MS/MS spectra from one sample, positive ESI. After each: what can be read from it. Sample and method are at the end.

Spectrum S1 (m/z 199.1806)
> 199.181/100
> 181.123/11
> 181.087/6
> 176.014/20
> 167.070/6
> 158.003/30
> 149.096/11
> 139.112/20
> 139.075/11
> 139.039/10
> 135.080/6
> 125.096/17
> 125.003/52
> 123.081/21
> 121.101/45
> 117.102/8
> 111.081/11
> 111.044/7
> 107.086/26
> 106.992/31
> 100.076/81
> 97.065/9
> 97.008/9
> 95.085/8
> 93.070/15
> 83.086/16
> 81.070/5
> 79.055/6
Ion C11H23N2O+, likely [M+H]+ of C11H22N2O; structure open. This scan alone may not settle the call. RT = 7.6 min.
Peak formulas, by exact mass: 199.181 = C11H23N2O+ (precursor); 139.112 = C9H15O+ (loss of C2H8N2); 125.096 = C8H13O+ (loss of C3H10N2); 121.101 = C9H13+ (loss of C2H10N2O); 117.102 = C5H13N2O+ (loss of C6H10); 111.081 = C7H11O+ (loss of C4H12N2); 107.086 = C8H11+ (loss of C3H12N2O); 100.076 = C5H10NO+ (loss of C6H13N); 97.065 = C6H9O+; 95.085 = C7H11+; 93.070 = C7H9+; 83.086 = C6H11+; 81.070 = C6H9+; 79.055 = C6H7+

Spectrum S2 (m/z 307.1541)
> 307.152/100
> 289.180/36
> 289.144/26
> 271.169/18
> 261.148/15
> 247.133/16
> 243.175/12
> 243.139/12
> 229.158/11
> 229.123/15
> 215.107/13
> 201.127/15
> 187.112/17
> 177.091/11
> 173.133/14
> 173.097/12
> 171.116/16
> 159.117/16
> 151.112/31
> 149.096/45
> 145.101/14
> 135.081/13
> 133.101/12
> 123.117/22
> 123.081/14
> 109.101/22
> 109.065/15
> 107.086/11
Neutral losses: H2O to 289.144, CH2O2 to 261.148, C2H4O2 to 247.133, C6H10O5 to 145.101. Small ions: 173.133 C13H17+, 159.117 C12H15+, 151.112 C10H15O+, 149.096 C10H13O+, 145.101 C11H13+, 135.081 C9H11O+, 133.101 C10H13+, 123.117 C9H15+, 109.101 C8H13+, 109.065 C7H9O+, 107.086 C8H11+. No confident formula. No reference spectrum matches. RT = 7.5 min

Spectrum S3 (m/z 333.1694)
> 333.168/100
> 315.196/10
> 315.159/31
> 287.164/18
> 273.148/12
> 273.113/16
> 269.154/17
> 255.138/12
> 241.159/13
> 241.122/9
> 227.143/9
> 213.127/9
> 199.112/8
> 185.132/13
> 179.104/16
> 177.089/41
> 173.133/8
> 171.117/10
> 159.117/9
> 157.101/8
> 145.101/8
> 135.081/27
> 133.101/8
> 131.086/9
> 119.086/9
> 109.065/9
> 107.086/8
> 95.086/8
Best ion formula, uncertain: C19H25O5+. RT = 7.5 min.
Peak formulas, by exact mass: 333.168 = C19H25O5+ (precursor); 315.159 = C19H23O4+ (loss of H2O); 287.164 = C18H23O3+ (loss of CH2O2); 273.148 = C17H21O3+ (loss of C2H4O2); 273.113 = C16H17O4+ (loss of C3H8O); 269.154 = C18H21O2+ (loss of CH2O2 + H2O); 255.138 = C17H19O2+ (loss of C2H6O3); 241.159 = C17H21O+ (loss of C2H4O4); 241.122 = C16H17O2+ (loss of C3H8O3); 227.143 = C16H19O+; 213.127 = C15H17O+; 199.112 = C14H15O+; 185.132 = C14H17+; 173.133 = C13H17+; 171.117 = C13H15+; 159.117 = C12H15+; 157.101 = C12H13+; 145.101 = C11H13+; 135.081 = C9H11O+; 133.101 = C10H13+; 131.086 = C10H11+; 119.086 = C9H11+; 109.065 = C7H9O+; 107.086 = C8H11+; 95.086 = C7H11+

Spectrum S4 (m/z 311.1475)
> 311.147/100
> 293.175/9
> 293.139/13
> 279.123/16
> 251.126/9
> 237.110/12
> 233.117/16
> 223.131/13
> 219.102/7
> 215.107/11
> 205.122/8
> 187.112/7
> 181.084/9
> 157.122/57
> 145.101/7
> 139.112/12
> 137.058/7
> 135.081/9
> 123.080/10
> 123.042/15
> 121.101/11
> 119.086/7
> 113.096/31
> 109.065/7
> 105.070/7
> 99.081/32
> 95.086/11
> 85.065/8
Ion C14H24NaO6+, likely [M+Na]+ of C14H24O6; structure open. This scan alone may not settle the call. RT = 7.5 min.
Peak formulas, by exact mass: 311.147 = C14H24NaO6+ (precursor); 251.126 = C12H20NaO4+ (loss of C2H4O2); 237.110 = C11H18NaO4+ (loss of C3H6O2); 233.117 = C14H17O3+ (loss of H7NaO3); 223.131 = C11H20NaO3+ (loss of C3H4O3); 219.102 = C13H15O3+ (loss of CH9NaO3); 215.107 = C14H15O2+ (loss of H9NaO4); 205.122 = C13H17O2+; 187.112 = C13H15O+; 181.084 = C8H14NaO3+; 157.122 = C9H17O2+; 145.101 = C11H13+; 139.112 = C9H15O+; 137.058 = C6H10NaO2+; 135.081 = C9H11O+; 123.042 = C5H8NaO2+; 121.101 = C9H13+; 119.086 = C9H11+; 113.096 = C7H13O+; 109.065 = C7H9O+; 105.070 = C8H9+; 99.081 = C6H11O+; 95.086 = C7H11+; 85.065 = C5H9O+

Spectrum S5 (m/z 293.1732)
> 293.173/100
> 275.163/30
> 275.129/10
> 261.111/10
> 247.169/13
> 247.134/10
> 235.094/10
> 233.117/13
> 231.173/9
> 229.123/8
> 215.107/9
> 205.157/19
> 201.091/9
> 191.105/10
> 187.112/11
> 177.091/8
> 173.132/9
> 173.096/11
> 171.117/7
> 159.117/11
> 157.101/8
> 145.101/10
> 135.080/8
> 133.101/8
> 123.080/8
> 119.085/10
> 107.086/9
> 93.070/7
Ion C15H26NaO4+, likely [M+Na]+ of C15H26O4; structure open. This scan alone may not settle the call. RT = 7.7 min.
Peak formulas, by exact mass: 293.173 = C15H26NaO4+ (precursor); 235.094 = C11H16NaO4+ (loss of C4H10); 231.173 = C14H24NaO+ (loss of CH2O3); 205.157 = C12H22NaO+ (loss of C3H4O3); 191.105 = C10H16NaO2+; 187.112 = C13H15O+; 173.132 = C13H17+; 173.096 = C12H13O+; 171.117 = C13H15+; 159.117 = C12H15+; 157.101 = C12H13+; 145.101 = C11H13+; 135.080 = C9H11O+; 133.101 = C10H13+; 119.085 = C9H11+; 107.086 = C8H11+; 93.070 = C7H9+

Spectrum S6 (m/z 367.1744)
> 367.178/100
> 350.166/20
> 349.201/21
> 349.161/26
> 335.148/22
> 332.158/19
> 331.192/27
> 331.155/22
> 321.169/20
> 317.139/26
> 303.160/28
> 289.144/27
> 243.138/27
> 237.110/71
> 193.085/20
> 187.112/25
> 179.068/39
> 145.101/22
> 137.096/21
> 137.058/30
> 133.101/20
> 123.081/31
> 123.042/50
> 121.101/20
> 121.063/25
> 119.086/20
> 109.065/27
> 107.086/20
Best ion formula, uncertain: C19H27O7+. This scan alone may not settle the call. RT = 7.6 min.
Peak formulas, by exact mass: 367.178 = C19H27O7+ (precursor); 331.155 = C19H23O5+ (loss of 2 H2O); 317.139 = C18H21O5+ (loss of CH6O2); 303.160 = C18H23O4+ (loss of CH2O2 + H2O); 289.144 = C17H21O4+ (loss of C2H6O3); 243.138 = C16H19O2+; 193.085 = C11H13O3+; 187.112 = C13H15O+; 145.101 = C11H13+; 137.096 = C9H13O+; 133.101 = C10H13+; 121.101 = C9H13+; 119.086 = C9H11+; 109.065 = C7H9O+; 107.086 = C8H11+
Structure candidates for C19H26O7 [M+H]+, most likely first: COC(=O)C1(O)C(=O)C2(CC=C(C)C)CC(O)C(C)(C)OC2=C1C(C)=O, p=8%; COC(=O)C12OC3CC14CC(O)C(C)(C)OC4=C(C(C)=O)C2(O)C3(C)C, p=4%; other, p=88%

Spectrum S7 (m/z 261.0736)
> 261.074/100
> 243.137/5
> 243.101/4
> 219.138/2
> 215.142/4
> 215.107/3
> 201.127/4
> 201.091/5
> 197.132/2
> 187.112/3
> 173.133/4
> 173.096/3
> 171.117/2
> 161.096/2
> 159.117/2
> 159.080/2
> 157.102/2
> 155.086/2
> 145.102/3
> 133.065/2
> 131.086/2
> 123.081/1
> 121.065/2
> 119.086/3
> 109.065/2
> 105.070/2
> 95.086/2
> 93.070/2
Ion C12H14NaO5+, likely [M+Na]+ of C12H14O5; structure open. RT = 7.6 min

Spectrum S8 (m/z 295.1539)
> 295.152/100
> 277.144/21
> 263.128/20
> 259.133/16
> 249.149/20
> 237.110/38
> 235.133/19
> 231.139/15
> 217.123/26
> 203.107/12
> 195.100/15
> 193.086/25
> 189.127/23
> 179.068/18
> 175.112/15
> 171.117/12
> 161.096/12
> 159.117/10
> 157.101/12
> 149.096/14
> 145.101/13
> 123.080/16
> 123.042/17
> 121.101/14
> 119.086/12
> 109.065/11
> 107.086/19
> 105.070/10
Neutral losses: H2O to 277.144, CH4O to 263.128, CH2O2 to 249.149, C2H4O2 to 235.133. Small ions: 171.117 C13H15+, 159.117 C12H15+, 157.101 C12H13+, 149.096 C10H13O+, 145.101 C11H13+, 121.101 C9H13+, 119.086 C9H11+, 109.065 C7H9O+, 107.086 C8H11+, 105.070 C8H9+. No confident formula. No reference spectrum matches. RT = 7.5 min

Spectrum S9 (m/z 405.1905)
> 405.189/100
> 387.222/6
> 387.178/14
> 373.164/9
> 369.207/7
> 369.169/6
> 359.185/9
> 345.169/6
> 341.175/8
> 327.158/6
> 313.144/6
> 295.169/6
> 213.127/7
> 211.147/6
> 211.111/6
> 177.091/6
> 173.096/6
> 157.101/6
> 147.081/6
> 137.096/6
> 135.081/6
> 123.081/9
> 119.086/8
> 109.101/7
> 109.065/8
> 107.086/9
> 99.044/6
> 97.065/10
Best ion formula, uncertain: C22H29O7+. RT = 7.7 min.
Peak formulas, by exact mass: 405.189 = C22H29O7+ (precursor); 369.169 = C22H25O5+ (loss of 2 H2O); 359.185 = C21H27O5+ (loss of CH2O2); 345.169 = C20H25O5+ (loss of C2H4O2); 341.175 = C21H25O4+ (loss of CH2O2 + H2O); 327.158 = C20H23O4+ (loss of C2H6O3); 313.144 = C19H21O4+ (loss of C3H8O3); 295.169 = C20H23O2+; 213.127 = C15H17O+; 211.147 = C16H19+; 211.111 = C15H15O+; 177.091 = C11H13O2+; 173.096 = C12H13O+; 157.101 = C12H13+; 147.081 = C10H11O+; 137.096 = C9H13O+; 135.081 = C9H11O+; 119.086 = C9H11+; 109.101 = C8H13+; 109.065 = C7H9O+; 107.086 = C8H11+; 99.044 = C5H7O2+; 97.065 = C6H9O+

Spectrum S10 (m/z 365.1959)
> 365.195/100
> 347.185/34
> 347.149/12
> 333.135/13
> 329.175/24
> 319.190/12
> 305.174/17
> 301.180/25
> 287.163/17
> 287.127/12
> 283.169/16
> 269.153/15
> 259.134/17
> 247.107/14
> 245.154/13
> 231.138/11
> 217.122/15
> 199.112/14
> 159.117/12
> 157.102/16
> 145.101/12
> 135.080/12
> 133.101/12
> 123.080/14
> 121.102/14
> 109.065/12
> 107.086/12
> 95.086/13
Ion C20H29O6+, likely [M+H]+ of C20H28O6; structure open. This scan alone may not settle the call. RT = 7.7 min.
Peak formulas, by exact mass: 365.195 = C20H29O6+ (precursor); 347.185 = C20H27O5+ (loss of H2O); 329.175 = C20H25O4+ (loss of 2 H2O); 319.190 = C19H27O4+ (loss of CH2O2); 305.174 = C18H25O4+ (loss of C2H4O2); 301.180 = C19H25O3+ (loss of CH2O2 + H2O); 283.169 = C19H23O2+ (loss of CH6O4); 269.153 = C18H21O2+ (loss of C2H8O4); 259.134 = C16H19O3+; 245.154 = C16H21O2+; 231.138 = C15H19O2+; 217.122 = C14H17O2+; 199.112 = C14H15O+; 159.117 = C12H15+; 157.102 = C12H13+; 145.101 = C11H13+; 135.080 = C9H11O+; 133.101 = C10H13+; 121.102 = C9H13+; 109.065 = C7H9O+; 107.086 = C8H11+; 95.086 = C7H11+

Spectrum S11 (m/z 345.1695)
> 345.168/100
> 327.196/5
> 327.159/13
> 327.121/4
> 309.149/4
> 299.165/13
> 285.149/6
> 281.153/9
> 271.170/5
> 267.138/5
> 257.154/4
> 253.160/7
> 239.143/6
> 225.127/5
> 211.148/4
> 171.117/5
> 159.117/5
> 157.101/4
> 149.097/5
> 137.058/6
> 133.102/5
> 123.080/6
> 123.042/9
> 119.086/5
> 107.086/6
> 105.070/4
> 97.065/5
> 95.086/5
Best ion formula, uncertain: C20H25O5+. RT = 7.4 min.
Peak formulas, by exact mass: 345.168 = C20H25O5+ (precursor); 327.159 = C20H23O4+ (loss of H2O); 309.149 = C20H21O3+ (loss of 2 H2O); 299.165 = C19H23O3+ (loss of CH2O2); 285.149 = C18H21O3+ (loss of C2H4O2); 281.153 = C19H21O2+ (loss of CH2O2 + H2O); 271.170 = C18H23O2+ (loss of C2H2O3); 267.138 = C18H19O2+ (loss of C2H6O3); 257.154 = C17H21O2+ (loss of C3H4O3); 253.160 = C18H21O+ (loss of C2H4O4); 239.143 = C17H19O+; 225.127 = C16H17O+; 211.148 = C16H19+; 171.117 = C13H15+; 159.117 = C12H15+; 157.101 = C12H13+; 149.097 = C10H13O+; 133.102 = C10H13+; 119.086 = C9H11+; 107.086 = C8H11+; 105.070 = C8H9+; 97.065 = C6H9O+; 95.086 = C7H11+

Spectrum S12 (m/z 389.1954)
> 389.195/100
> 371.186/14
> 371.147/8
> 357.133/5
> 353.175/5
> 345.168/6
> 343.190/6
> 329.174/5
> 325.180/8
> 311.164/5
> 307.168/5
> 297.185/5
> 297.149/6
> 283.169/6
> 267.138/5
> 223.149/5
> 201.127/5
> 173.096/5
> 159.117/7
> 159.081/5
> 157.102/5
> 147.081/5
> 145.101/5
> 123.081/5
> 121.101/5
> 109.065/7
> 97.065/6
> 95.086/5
Ion C22H29O6+, likely [M+H]+ of C22H28O6; structure open. RT = 7.6 min.
Peak formulas, by exact mass: 389.195 = C22H29O6+ (precursor); 371.186 = C22H27O5+ (loss of H2O); 353.175 = C22H25O4+ (loss of 2 H2O); 343.190 = C21H27O4+ (loss of CH2O2); 329.174 = C20H25O4+ (loss of C2H4O2); 325.180 = C21H25O3+ (loss of CH2O2 + H2O); 311.164 = C20H23O3+ (loss of C2H6O3); 297.185 = C20H25O2+ (loss of C2H4O4); 297.149 = C19H21O3+ (loss of C3H8O3); 283.169 = C19H23O2+; 267.138 = C18H19O2+; 223.149 = C17H19+; 201.127 = C14H17O+; 173.096 = C12H13O+; 159.117 = C12H15+; 159.081 = C11H11O+; 157.102 = C12H13+; 147.081 = C10H11O+; 145.101 = C11H13+; 121.101 = C9H13+; 109.065 = C7H9O+; 97.065 = C6H9O+; 95.086 = C7H11+

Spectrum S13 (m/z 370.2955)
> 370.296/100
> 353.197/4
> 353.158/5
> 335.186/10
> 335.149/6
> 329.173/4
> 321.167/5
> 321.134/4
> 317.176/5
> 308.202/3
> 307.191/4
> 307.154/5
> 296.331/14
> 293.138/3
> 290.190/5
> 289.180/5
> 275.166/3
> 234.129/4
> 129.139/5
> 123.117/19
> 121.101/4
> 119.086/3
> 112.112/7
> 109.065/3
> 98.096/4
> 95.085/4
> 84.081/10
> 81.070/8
Composition C21H40NO4+; not identified further. This scan alone may not settle the call. RT = 7.7 min

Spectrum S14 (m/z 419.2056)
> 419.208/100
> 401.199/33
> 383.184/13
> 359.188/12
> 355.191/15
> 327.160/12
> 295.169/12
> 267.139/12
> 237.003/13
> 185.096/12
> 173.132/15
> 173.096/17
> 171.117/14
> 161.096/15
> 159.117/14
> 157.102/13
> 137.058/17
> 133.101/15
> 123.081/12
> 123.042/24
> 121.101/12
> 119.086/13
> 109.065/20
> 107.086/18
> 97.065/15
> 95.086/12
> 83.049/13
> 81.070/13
Best ion formula, uncertain: C23H31O7+. This scan alone may not settle the call. RT = 7.4 min.
Peak formulas, by exact mass: 419.208 = C23H31O7+ (precursor); 355.191 = C22H27O4+ (loss of CH2O2 + H2O); 327.160 = C20H23O4+ (loss of C3H8O3); 295.169 = C20H23O2+; 185.096 = C13H13O+; 173.132 = C13H17+; 173.096 = C12H13O+; 171.117 = C13H15+; 161.096 = C11H13O+; 159.117 = C12H15+; 157.102 = C12H13+; 133.101 = C10H13+; 121.101 = C9H13+; 119.086 = C9H11+; 109.065 = C7H9O+; 107.086 = C8H11+; 97.065 = C6H9O+; 95.086 = C7H11+; 83.049 = C5H7O+; 81.070 = C6H9+

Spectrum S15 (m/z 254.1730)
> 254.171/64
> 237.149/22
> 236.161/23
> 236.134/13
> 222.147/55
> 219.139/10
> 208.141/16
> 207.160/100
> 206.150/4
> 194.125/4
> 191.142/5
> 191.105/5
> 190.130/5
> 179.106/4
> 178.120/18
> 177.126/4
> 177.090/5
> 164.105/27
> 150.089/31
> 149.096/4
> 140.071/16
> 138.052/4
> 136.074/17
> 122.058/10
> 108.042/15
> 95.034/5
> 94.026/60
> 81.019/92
Neutral losses: CH4O to 222.147. Candidate ion formulas, none certain: C12H25NNaO3+ (score 0.20, explains 65%). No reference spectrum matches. RT = 7.5 min

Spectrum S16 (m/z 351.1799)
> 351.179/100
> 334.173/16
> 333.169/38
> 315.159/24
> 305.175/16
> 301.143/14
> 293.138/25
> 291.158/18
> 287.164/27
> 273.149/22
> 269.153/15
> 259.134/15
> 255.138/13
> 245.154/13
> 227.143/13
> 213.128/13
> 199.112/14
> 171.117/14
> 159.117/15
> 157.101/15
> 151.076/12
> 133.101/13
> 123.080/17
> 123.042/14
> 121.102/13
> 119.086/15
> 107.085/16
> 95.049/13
Composition C19H27O6+; not identified further. This scan alone may not settle the call. RT = 7.7 min.
Peak formulas, by exact mass: 351.179 = C19H27O6+ (precursor); 333.169 = C19H25O5+ (loss of H2O); 315.159 = C19H23O4+ (loss of 2 H2O); 305.175 = C18H25O4+ (loss of CH2O2); 301.143 = C18H21O4+ (loss of CH6O2); 293.138 = C16H21O5+ (loss of C3H6O); 291.158 = C17H23O4+ (loss of C2H4O2); 287.164 = C18H23O3+ (loss of CH2O2 + H2O); 273.149 = C17H21O3+ (loss of C2H6O3); 269.153 = C18H21O2+ (loss of CH6O4); 259.134 = C16H19O3+ (loss of C3H8O3); 255.138 = C17H19O2+ (loss of C2H8O4); 245.154 = C16H21O2+; 227.143 = C16H19O+; 213.128 = C15H17O+; 199.112 = C14H15O+; 171.117 = C13H15+; 159.117 = C12H15+; 157.101 = C12H13+; 151.076 = C9H11O2+; 133.101 = C10H13+; 121.102 = C9H13+; 119.086 = C9H11+; 107.085 = C8H11+; 95.049 = C6H7O+

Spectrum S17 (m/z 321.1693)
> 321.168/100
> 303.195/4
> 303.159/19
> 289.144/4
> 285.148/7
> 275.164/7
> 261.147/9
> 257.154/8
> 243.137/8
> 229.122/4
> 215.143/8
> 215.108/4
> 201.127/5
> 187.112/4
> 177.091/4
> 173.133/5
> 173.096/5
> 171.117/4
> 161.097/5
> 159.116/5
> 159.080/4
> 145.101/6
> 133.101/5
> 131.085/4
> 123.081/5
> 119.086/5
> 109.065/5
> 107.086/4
Neutral losses: H2O to 303.159, CH2O2 to 275.164, C2H4O2 to 261.147, CH2O2 + H2O to 257.154. Small ions: 173.133 C13H17+, 171.117 C13H15+, 159.080 C11H11O+, 145.101 C11H13+, 133.101 C10H13+, 131.085 C10H11+, 119.086 C9H11+, 109.065 C7H9O+, 107.086 C8H11+. No confident formula. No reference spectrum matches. RT = 7.7 min

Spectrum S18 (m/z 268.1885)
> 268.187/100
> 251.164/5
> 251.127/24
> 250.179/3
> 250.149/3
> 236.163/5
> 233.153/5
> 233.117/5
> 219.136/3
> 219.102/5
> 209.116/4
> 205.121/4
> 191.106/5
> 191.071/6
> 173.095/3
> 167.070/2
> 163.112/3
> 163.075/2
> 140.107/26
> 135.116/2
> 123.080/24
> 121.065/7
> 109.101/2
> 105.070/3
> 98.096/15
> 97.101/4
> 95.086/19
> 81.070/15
Neutral losses: CH4O to 236.163. Small ions: 105.070 C8H9+, 98.096 C6H12N+, 97.101 C7H13+. No confident formula. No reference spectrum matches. RT = 7.7 min

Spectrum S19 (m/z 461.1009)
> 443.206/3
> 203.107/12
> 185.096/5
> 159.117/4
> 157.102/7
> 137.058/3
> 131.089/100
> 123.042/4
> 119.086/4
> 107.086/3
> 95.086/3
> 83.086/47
Small ions: 157.102 C12H13+, 83.086 C6H11+. No confident formula. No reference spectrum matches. RT = 7.5 min

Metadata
Source given for the study: environmental samples
MS platform: Q Exactive
This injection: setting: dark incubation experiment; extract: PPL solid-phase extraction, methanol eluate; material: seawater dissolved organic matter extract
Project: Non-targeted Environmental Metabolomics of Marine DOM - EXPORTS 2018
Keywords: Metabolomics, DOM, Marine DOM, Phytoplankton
